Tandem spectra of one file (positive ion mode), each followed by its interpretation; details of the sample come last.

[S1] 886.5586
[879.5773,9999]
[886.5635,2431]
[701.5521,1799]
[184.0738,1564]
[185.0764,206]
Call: Tentative composition C50H81NO10P+. Some main peaks are unassigned, so the spectrum may be mixed. It comes off at 337 s.

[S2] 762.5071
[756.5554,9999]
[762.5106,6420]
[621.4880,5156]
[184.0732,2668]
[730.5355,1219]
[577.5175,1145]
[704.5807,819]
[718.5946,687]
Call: Tentative composition C43H73NO8P+. It comes off at 341 s.

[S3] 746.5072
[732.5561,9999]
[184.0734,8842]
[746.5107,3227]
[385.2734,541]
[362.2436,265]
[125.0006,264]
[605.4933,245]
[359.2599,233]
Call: Tentative composition C43H73NO7P+. A better scan would help confirm this. It comes off at 356 s.

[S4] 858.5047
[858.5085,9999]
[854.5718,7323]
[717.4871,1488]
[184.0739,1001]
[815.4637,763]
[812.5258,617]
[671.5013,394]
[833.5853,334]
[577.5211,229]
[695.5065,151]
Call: Tentative composition C49H74NNaO8P+. It comes off at 342 s.

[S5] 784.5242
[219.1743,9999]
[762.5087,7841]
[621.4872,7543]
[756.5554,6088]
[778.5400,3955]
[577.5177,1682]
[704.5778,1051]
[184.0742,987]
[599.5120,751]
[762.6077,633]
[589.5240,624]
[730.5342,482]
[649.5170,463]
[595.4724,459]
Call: Tentative composition C48H70N3O6+. Another ion of the same compound would help confirm this. It comes off at 341 s.

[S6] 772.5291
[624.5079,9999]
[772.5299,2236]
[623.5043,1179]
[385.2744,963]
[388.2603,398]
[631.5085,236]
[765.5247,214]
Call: Tentative composition C45H75NO7P+. It comes off at 371 s.

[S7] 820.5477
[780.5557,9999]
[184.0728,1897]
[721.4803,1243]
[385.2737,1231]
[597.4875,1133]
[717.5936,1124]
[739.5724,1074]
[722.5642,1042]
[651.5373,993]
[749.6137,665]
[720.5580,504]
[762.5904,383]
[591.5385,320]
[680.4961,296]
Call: Likely the lipid PS O-40:7 (C46H78NO9P, [M+H]+). Estimated probability 0.75. It comes off at 370 s.
Annotated peaks: 184.0728 = C5H15NO4P+; 717.5936 = C44H79NO6+•; 720.5580 = C46H74NO5+; 721.4803 = C41H70O8P+; 722.5642 = C43H79O6P+•

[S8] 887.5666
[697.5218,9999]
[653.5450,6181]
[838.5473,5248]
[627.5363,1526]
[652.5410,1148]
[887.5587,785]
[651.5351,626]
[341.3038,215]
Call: Tentative composition C47H84O13P+. Estimated probability 0.63. It comes off at 355 s.
Annotated peaks: 627.5363 = C41H71O4+; 887.5587 = C47H84O13P+ precursor

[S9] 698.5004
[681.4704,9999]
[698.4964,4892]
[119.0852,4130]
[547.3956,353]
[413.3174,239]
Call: Tentative composition C42H68NO7+. Estimated probability 0.58. It comes off at 366 s.
Annotated peaks: 119.0852 = C9H11+; 681.4704 = C42H65O7+; 698.4964 = C42H68NO7+ precursor
Possible structures for C42H64O7 [M+NH4]+ (probability): CCCCCCCCCCCCCCCCCC(=O)OCC(O)C1OC(c2ccc(C)c(C)c2)OC2COC(c3ccc(C)c(C)c3)OC21: 14%; other: 86%

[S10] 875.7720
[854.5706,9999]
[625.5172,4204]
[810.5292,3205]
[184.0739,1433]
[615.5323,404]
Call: Tentative composition C50H103N2O9+. A better scan would help confirm this. Some main peaks are unassigned, so the spectrum may be mixed. It comes off at 331 s.

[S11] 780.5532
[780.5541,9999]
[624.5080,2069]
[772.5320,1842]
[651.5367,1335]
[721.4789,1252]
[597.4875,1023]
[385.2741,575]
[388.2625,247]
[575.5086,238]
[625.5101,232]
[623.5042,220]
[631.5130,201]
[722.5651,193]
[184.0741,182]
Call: Likely the lipid PC 36:5 (C44H78NO8P, [M+H]+). Estimated probability 0.70. It comes off at 372 s.
Annotated peaks: 184.0741 = C5H15NO4P+; 721.4789 = C41H70O8P+; 780.5541 = C44H79NO8P+ precursor

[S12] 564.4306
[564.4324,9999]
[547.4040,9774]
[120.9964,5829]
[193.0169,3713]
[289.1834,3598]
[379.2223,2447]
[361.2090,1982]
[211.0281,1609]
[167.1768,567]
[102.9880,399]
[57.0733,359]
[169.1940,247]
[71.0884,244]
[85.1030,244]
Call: Tentatively Propanoic acid, 3,3'-sulfonylbis-, didodecyl ester, CCCCCCCCCCCCOC(=O)CCS(=O)(=O)CCC(=O)OCCCCCCCCCCCC or a related isomer (C30H58O6S, [M+NH4]+). Estimated probability 0.61. It comes off at 350 s.
Annotated peaks: 120.9964 = C3H5O3S+; 193.0169 = C6H9O5S+; 211.0281 = C6H11O6S+; 289.1834 = C15H29O3S+; 547.4040 = C30H59O6S+; 564.4324 = C30H62NO6S+ precursor
Possible structures for C30H58O6S [M+NH4]+ (probability): Propanoic acid, 3,3'-sulfonylbis-, didodecyl ester, CCCCCCCCCCCCOC(=O)CCS(=O)(=O)CCC(=O)OCCCCCCCCCCCC: 61%; other: 39%

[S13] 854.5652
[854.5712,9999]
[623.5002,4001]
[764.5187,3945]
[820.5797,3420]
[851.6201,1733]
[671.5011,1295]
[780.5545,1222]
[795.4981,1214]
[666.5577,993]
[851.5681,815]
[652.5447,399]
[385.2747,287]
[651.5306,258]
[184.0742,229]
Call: Tentative composition C50H81NO8P+. A better scan would help confirm this. Estimated probability 0.71. It comes off at 370 s.
Annotated peaks: 184.0742 = C5H15NO4P+; 385.2747 = C25H37O3+; 795.4981 = C47H72O8P+; 854.5712 = C50H81NO8P+ precursor

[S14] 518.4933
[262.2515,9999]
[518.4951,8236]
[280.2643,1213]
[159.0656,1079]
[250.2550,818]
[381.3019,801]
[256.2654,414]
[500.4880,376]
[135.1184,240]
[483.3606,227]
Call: A weak lead: Cer 34:2;O2, C34H65NO3, [M+H-H2O]+. Estimated probability 0.56. It comes off at 378 s.
Annotated peaks: 250.2550 = C17H32N+; 256.2654 = C16H34NO+; 262.2515 = C18H32N+; 280.2643 = C18H34NO+; 518.4951 = C34H64NO2+ precursor

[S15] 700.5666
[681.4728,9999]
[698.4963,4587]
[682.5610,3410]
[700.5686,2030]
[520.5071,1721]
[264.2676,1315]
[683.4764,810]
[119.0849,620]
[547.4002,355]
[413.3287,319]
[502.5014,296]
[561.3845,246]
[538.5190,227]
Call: Ion formula C40H78NO8+; adduct and structure open. Some main peaks are unassigned, so the spectrum may be mixed. It comes off at 366 s.

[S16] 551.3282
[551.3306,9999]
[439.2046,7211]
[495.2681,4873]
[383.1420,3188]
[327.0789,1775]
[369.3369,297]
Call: [M+H]+ of C34H47O4P; best candidate, uncertain: bis(2,4-ditert-butylphenyl) phenyl phosphate, CC(C)(C)c1ccc(OP(=O)(Oc2ccccc2)Oc2ccc(C(C)(C)C)cc2C(C)(C)C)c(C(C)(C)C)c1. Likely class: Organic phosphoric acids and derivatives. Estimated probability 0.55. It comes off at 334 s.
Annotated peaks: 327.0789 = C18H16O4P+; 383.1420 = C22H24O4P+; 439.2046 = C26H32O4P+; 495.2681 = C30H40O4P+; 551.3306 = C34H48O4P+ precursor
Possible structures for C34H47O4P [M+H]+ (probability): bis(2,4-ditert-butylphenyl) phenyl phosphate, CC(C)(C)c1ccc(OP(=O)(Oc2ccccc2)Oc2ccc(C(C)(C)C)cc2C(C)(C)C)c(C(C)(C)C)c1: 55%; other: 45%

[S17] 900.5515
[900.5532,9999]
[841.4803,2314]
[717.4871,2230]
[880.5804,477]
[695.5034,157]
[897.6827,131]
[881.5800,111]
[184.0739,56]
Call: Likely the lipid PC 44:12 (C52H80NO8P, [M+Na]+). A better scan would help confirm this. Estimated probability 0.77. It comes off at 332 s.
Annotated peaks: 841.4803 = C49H71NaO8P+; 900.5532 = C52H80NNaO8P+ precursor

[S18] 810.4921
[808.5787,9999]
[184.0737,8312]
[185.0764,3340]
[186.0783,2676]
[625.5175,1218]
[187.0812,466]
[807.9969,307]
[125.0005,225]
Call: Tentative composition C43H73NO11P+. It comes off at 362 s.

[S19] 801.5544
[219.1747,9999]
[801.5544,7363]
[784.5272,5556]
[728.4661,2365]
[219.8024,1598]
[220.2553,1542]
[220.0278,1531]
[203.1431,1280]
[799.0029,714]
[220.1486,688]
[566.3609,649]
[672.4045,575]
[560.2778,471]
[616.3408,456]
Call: [M+NH4]+ of C48H69N3O6; best candidate, uncertain: Irganox 3114, CC(C)(C)c1cc(Cn2c(=O)n(Cc3cc(C(C)(C)C)c(O)c(C(C)(C)C)c3)c(=O)n(Cc3cc(C(C)(C)C)c(O)c(C(C)(C)C)c3)c2=O)cc(C(C)(C)C)c1O. Likely class: Benzene and substituted derivatives. Estimated probability 0.65. It comes off at 337 s.
Annotated peaks: 203.1431 = C14H19O+; 219.1747 = C15H23O+; 560.2778 = C32H38N3O6+; 616.3408 = C36H46N3O6+; 672.4045 = C40H54N3O6+; 728.4661 = C44H62N3O6+; 784.5272 = C48H70N3O6+; 801.5544 = C48H73N4O6+ precursor
Possible structures for C48H69N3O6 [M+NH4]+ (probability): Irganox 3114, CC(C)(C)c1cc(Cn2c(=O)n(Cc3cc(C(C)(C)C)c(O)c(C(C)(C)C)c3)c(=O)n(Cc3cc(C(C)(C)C)c(O)c(C(C)(C)C)c3)c2=O)cc(C(C)(C)C)c1O: 65%; other: 35%

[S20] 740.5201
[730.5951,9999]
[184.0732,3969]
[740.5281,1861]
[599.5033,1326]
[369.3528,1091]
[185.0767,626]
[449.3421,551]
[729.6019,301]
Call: Tentative composition C41H75NO8P+. Some main peaks are unassigned, so the spectrum may be mixed. It comes off at 358 s.

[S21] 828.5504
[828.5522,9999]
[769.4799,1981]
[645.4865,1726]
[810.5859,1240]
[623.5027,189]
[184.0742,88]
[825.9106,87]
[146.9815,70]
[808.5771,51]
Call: Likely formula C46H80NO8P ([M+Na]+, ion C46H80NNaO8P+). Likely class: Glycerophospholipids. Estimated probability 0.89. It comes off at 362 s.
Annotated peaks: 769.4799 = C43H71NaO8P+; 828.5522 = C46H80NNaO8P+ precursor

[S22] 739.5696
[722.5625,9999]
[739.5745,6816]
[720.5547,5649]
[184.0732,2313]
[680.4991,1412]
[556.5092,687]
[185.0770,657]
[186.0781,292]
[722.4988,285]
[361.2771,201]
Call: Tentative composition C40H81N2NaO6P+. It comes off at 369 s.

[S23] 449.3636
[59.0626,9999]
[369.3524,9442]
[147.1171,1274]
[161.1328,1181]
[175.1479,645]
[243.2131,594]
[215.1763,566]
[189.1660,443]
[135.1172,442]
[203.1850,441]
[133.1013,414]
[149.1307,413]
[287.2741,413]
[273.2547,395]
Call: Tentative composition C28H49O4+. Likely class: Steroids and steroid derivatives. Estimated probability 0.80. It comes off at 358 s.
Annotated peaks: 133.1013 = C10H13+; 135.1172 = C10H15+; 147.1171 = C11H15+; 161.1328 = C12H17+; 175.1479 = C13H19+; 287.2741 = C21H35+; 369.3524 = C27H45+

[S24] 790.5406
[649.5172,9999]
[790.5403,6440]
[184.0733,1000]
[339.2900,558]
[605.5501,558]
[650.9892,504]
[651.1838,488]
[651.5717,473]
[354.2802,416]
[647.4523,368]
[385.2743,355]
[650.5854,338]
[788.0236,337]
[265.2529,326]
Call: Tentative composition C45H77NO8P+. It comes off at 377 s.

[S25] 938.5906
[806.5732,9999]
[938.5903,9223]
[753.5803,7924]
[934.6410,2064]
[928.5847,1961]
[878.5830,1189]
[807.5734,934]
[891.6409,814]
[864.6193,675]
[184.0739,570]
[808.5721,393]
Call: A weak lead: PS 48:11, C54H84NO10P, [M+H]+. It comes off at 360 s.

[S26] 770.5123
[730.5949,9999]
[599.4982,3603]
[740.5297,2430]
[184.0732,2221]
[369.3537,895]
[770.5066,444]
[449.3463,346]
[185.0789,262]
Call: Tentative composition C45H73NO7P+. Some main peaks are unassigned, so the spectrum may be mixed. It comes off at 359 s.

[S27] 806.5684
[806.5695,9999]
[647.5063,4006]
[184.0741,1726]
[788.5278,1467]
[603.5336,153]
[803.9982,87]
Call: A weak lead: PC 38:6, C46H80NO8P, [M+H]+. Estimated probability 0.58. It comes off at 351 s.
Annotated peaks: 184.0741 = C5H15NO4P+; 806.5695 = C46H81NO8P+ precursor

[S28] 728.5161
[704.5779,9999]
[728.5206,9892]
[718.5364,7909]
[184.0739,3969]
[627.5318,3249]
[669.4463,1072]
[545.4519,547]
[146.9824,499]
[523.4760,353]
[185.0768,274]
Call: Tentative composition C38H76NNaO8P+. A better scan would help confirm this. It comes off at 353 s.

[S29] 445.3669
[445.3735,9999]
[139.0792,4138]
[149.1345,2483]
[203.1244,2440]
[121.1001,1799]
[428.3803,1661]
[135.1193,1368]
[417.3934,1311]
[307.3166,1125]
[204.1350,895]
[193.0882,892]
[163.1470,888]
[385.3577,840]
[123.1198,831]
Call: Unassigned. It comes off at 353 s.

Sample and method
Run type: pooled QC
Title: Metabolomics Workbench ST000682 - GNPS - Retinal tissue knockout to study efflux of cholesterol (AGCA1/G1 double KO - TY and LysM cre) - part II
Tags: Metabolomics Workbench, ST000682, MS analysis
MassIVE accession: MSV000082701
